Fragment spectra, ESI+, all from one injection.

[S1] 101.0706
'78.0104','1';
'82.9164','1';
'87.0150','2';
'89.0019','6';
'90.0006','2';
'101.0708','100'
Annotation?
Ion formula probably C4H9N2O+. This scan alone may not settle the call. RT 588 s.

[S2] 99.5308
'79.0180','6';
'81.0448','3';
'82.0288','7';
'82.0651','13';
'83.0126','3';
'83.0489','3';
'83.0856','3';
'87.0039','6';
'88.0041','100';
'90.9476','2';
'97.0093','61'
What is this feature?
No formula scored well. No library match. RT 587 s.

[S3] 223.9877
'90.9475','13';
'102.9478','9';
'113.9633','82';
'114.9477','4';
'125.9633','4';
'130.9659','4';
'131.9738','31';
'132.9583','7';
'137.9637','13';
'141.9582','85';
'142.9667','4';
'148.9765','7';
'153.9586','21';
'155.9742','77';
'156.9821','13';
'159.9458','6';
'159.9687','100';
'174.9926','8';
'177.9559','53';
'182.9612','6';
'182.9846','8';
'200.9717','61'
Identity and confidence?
Likely inorganic or metal-containing ion. Estimated probability 0.80. RT 588 s.

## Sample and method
Sample origin: Homo sapiens
MS platform: Q Exactive
Study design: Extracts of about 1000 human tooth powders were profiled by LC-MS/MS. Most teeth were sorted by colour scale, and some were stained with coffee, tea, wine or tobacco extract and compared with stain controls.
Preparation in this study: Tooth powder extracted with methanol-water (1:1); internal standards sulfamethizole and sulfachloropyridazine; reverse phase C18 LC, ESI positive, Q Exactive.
Run details: extract: methanol-water (1:1); material: tooth powder; method: C18 reverse phase, ESI positive, Q Exactive; clinical group: no disease reported
Dataset: phase2 1000 teeth
Tags: Teeth, Stains
MassIVE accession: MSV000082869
